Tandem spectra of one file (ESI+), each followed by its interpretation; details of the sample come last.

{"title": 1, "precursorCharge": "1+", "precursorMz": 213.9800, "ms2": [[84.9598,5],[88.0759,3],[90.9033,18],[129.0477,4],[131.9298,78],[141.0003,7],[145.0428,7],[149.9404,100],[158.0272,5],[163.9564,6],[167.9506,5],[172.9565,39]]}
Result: Likely inorganic or metal-containing ion. Estimated probability 0.80. It comes off at 3.3 min.

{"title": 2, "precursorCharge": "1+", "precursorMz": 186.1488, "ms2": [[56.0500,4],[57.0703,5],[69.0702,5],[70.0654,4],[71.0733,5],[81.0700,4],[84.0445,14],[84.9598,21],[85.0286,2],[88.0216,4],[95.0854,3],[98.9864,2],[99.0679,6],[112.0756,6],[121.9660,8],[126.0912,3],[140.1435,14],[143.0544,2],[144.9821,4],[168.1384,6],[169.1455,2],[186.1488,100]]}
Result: Likely formula C10H19NO2 ([M+H]+, ion C10H20NO2+). Estimated probability 0.91. It comes off at 3.4 min.
Peak formulas, by exact mass: 56.0500 = C3H6N+ loss of C7H14O2 | 57.0703 = C4H9+ loss of C6H11NO2 | 69.0702 = C5H9+ loss of C5H11NO2 | 70.0654 = C4H8N+ loss of C6H12O2 | 81.0700 = C6H9+ loss of C4H11NO2 | 84.0445 = C4H6NO+ loss of C6H14O | 85.0286 = C4H5O2+ loss of C6H15N | 95.0854 = C7H11+ loss of C3H9NO2 | 112.0756 = C6H10NO+ loss of C4H10O | 126.0912 = C7H12NO+ loss of C3H8O | 140.1435 = C9H18N+ loss of CH2O2 | 168.1384 = C10H18NO+ loss of H2O | 186.1488 = precursor

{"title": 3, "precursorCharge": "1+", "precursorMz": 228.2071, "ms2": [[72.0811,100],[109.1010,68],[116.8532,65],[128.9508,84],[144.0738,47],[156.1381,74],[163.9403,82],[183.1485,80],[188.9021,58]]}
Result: Ion formula C12H26N3O+; adduct and structure open. A better scan would help confirm this. It comes off at 3.4 min.

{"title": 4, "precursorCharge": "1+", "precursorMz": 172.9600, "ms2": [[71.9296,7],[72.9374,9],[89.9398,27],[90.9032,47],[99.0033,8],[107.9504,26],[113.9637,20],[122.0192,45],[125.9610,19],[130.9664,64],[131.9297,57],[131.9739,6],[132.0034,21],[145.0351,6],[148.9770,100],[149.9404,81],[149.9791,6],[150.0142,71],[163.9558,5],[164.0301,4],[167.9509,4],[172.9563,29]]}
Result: Likely inorganic or metal-containing ion. Estimated probability 0.80. It comes off at 3.4 min.

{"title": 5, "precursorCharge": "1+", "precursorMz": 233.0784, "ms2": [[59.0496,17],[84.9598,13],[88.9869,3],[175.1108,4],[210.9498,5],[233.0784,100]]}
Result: Tentative composition C11H14NaO4+. It comes off at 3.4 min.

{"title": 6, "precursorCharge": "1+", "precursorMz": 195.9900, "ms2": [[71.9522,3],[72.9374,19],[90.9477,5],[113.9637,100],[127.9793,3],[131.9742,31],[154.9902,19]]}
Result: Likely inorganic or metal-containing ion. Estimated probability 0.80. It comes off at 3.5 min.

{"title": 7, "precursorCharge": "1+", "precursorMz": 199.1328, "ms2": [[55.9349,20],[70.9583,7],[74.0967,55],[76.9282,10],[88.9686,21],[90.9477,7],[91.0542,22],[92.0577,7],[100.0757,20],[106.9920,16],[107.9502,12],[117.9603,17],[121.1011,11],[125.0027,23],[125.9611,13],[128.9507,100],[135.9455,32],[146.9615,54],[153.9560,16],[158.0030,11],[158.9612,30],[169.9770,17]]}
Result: Tentative composition C11H19O3+. The call may need more than this one scan. Much of the strong signal is not assigned to this ion. It comes off at 3.6 min.

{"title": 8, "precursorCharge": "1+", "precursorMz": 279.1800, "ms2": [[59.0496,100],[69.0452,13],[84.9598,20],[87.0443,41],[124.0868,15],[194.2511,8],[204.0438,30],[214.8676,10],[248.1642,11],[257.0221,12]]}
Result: By mass alone: 124.0868 C6H10N3+, 87.0443 C4H7O2+, 69.0452 C3H5N2+, 59.0496 C3H7O+. Formula candidates: C13H27O6+ (score 0.26, explains 35%). It comes off at 3.6 min.

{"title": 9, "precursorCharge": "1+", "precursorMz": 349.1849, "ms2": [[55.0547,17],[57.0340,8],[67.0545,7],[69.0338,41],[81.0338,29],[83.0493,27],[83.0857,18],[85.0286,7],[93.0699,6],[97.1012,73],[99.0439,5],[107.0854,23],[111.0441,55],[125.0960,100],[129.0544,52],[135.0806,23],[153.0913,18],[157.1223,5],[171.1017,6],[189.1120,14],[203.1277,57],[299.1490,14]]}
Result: Tentative composition C16H29O8+. Estimated probability 0.51. It comes off at 3.7 min.
Peak formulas, by exact mass: 55.0547 = C4H7+ | 57.0340 = C3H5O+ | 67.0545 = C5H7+ | 69.0338 = C4H5O+ | 81.0338 = C5H5O+ | 83.0493 = C5H7O+ | 83.0857 = C6H11+ | 85.0286 = C4H5O2+ | 93.0699 = C7H9+ | 97.1012 = C7H13+ | 99.0439 = C5H7O2+ | 107.0854 = C8H11+ | 111.0441 = C6H7O2+ | 125.0960 = C8H13O+ | 129.0544 = C6H9O3+ | 135.0806 = C9H11O+ | 153.0913 = C9H13O2+ loss of C7H16O6 | 157.1223 = C9H17O2+ loss of C7H12O6 | 171.1017 = C9H15O3+ loss of C7H14O5 | 189.1120 = C9H17O4+ loss of C7H12O4 | 203.1277 = C10H19O4+ loss of C6H10O4 | 299.1490 = C15H23O6+ loss of CH6O2

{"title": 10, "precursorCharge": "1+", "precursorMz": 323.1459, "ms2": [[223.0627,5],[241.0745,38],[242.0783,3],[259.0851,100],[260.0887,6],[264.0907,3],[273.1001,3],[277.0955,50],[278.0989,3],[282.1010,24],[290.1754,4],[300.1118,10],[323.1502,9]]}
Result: Tentative composition C15H24NaO6+. Another ion of the same compound would help confirm this. Much of the strong signal is not assigned to this ion. It comes off at 3.7 min.

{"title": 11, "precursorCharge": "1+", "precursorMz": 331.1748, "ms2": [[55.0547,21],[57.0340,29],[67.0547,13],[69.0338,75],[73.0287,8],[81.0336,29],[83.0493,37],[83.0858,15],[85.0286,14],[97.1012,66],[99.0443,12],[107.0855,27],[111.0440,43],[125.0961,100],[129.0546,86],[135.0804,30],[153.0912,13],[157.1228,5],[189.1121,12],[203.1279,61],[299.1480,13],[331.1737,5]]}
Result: Likely formula C16H26O7 ([M+H]+, ion C16H27O7+). Estimated probability 0.88. It comes off at 3.7 min.
Peak formulas, by exact mass: 55.0547 = C4H7+ | 57.0340 = C3H5O+ | 67.0547 = C5H7+ | 69.0338 = C4H5O+ | 73.0287 = C3H5O2+ | 81.0336 = C5H5O+ | 83.0493 = C5H7O+ | 83.0858 = C6H11+ | 85.0286 = C4H5O2+ | 97.1012 = C7H13+ | 99.0443 = C5H7O2+ | 107.0855 = C8H11+ | 111.0440 = C6H7O2+ | 125.0961 = C8H13O+ | 129.0546 = C6H9O3+ | 135.0804 = C9H11O+ loss of C7H16O6 | 153.0912 = C9H13O2+ loss of C7H14O5 | 157.1228 = C9H17O2+ loss of C7H10O5 | 189.1121 = C9H17O4+ loss of C7H10O3 | 203.1279 = C10H19O4+ loss of C6H8O3 | 299.1480 = C15H23O6+ loss of CH4O | 331.1737 = precursor
Ranked candidates for C16H26O7 [M+H]+: COC(=O)CCCCCCCC(=O)OC1COC2C(O)COC12 (in silico) 0.19 | other 0.81

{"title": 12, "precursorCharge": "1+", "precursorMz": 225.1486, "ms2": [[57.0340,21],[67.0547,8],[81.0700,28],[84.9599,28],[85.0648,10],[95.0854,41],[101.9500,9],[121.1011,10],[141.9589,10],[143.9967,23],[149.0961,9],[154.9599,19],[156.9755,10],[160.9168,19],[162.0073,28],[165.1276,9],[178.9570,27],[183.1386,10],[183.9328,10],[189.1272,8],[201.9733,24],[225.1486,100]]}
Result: Ion formula C13H21O3+; adduct and structure open. It comes off at 3.8 min.

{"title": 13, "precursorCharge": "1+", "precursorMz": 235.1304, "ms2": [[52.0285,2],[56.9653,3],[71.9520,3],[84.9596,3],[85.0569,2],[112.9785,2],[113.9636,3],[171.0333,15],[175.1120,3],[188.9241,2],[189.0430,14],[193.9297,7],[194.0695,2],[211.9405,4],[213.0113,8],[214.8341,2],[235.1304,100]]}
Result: Tentative composition C12H20NaO3+. Another ion of the same compound would help confirm this. It comes off at 3.8 min.

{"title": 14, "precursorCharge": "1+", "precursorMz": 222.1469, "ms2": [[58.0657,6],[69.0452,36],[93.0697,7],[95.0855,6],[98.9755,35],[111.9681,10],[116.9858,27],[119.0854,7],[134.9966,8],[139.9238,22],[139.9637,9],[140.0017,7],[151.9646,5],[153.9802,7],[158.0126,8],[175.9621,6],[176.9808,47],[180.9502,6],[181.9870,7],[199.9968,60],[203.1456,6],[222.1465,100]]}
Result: By mass alone: 119.0854 C9H11+, 95.0855 C7H11+, 93.0697 C7H9+, 58.0657 C3H8N+. It comes off at 3.8 min.

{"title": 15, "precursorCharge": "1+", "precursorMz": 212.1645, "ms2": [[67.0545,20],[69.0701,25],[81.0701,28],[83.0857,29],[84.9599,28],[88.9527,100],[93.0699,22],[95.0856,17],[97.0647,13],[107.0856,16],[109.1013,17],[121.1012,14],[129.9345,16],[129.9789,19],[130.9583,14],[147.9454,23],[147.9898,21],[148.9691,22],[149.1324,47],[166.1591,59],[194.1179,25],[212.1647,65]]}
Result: Ion formula C12H22NO2+; adduct and structure open. Estimated probability 0.99. It comes off at 3.9 min.
Peak formulas, by exact mass: 67.0545 = C5H7+ loss of C7H15NO2 | 69.0701 = C5H9+ loss of C7H13NO2 | 81.0701 = C6H9+ loss of C6H13NO2 | 83.0857 = C6H11+ loss of C6H11NO2 | 93.0699 = C7H9+ loss of C5H13NO2 | 95.0856 = C7H11+ loss of C5H11NO2 | 97.0647 = C6H9O+ loss of C6H13NO | 107.0856 = C8H11+ loss of C4H11NO2 | 109.1013 = C8H13+ loss of C4H9NO2 | 121.1012 = C9H13+ loss of C3H9NO2 | 149.1324 = C11H17+ loss of CH5NO2 | 166.1591 = C11H20N+ loss of CH2O2 | 212.1647 = precursor

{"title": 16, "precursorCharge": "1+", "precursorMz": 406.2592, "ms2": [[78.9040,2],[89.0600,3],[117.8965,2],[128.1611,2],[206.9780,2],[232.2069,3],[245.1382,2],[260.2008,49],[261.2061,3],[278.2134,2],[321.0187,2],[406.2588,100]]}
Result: Tentative composition C23H36NO5+. A better scan would help confirm this. Estimated probability 0.70. It comes off at 4.0 min.
Peak formulas, by exact mass: 232.2069 = C16H26N+ loss of C7H10O5 | 245.1382 = C12H21O5+ loss of C11H15N | 260.2008 = C17H26NO+ loss of C6H10O4 | 406.2588 = precursor

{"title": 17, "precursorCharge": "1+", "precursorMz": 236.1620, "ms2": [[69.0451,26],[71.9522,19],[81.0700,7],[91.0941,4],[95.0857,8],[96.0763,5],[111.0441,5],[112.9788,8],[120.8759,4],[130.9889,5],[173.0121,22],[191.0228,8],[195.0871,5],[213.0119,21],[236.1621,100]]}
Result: By mass alone: 95.0857 C7H11+, 81.0700 C6H9+. It comes off at 4.0 min.

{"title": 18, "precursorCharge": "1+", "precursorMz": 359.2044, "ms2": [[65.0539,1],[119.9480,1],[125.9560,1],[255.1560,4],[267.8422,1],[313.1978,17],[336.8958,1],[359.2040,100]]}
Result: Formula candidates: C16H32NaO7+ (score 0.21, explains 59%); C22H31O2S+ (score 0.12, explains 39%). It comes off at 4.1 min.

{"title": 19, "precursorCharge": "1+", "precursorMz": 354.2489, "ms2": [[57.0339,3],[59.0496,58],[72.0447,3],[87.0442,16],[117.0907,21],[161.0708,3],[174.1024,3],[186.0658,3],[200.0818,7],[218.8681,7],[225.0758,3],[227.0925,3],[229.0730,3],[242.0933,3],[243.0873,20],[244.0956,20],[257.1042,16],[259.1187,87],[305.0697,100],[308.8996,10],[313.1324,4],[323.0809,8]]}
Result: Tentative composition C16H36NO7+. The call may need more than this one scan. Much of the strong signal is not assigned to this ion. It comes off at 4.1 min.

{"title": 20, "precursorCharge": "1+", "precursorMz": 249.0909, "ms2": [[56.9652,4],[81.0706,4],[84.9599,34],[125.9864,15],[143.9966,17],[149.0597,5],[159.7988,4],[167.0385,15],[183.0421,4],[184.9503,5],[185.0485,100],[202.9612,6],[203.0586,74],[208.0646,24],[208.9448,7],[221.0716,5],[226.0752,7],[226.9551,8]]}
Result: Likely calcium adduct ion: CaC11H17N2O2+. Estimated probability 0.58. It comes off at 4.2 min.

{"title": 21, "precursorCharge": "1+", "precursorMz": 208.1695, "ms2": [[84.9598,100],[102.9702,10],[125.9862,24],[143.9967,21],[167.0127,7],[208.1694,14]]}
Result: Tentative composition C13H22NO+. A better scan would help confirm this. Much of the strong signal is not assigned to this ion. It comes off at 4.2 min.

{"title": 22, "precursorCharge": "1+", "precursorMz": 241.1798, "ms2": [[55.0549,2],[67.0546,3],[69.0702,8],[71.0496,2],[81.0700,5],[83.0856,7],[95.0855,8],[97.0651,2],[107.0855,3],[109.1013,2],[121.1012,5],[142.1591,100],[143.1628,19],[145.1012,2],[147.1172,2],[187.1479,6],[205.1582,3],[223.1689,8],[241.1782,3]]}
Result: Tentative composition C14H25O3+. Much of the strong signal is not assigned to this ion. It comes off at 4.2 min.

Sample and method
Acquired on: Q Exactive
Study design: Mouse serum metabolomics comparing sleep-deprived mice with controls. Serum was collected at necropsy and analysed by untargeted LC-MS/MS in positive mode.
Run type: blank
Method: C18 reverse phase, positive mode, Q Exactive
Study: ONR Primary - plasma
MassIVE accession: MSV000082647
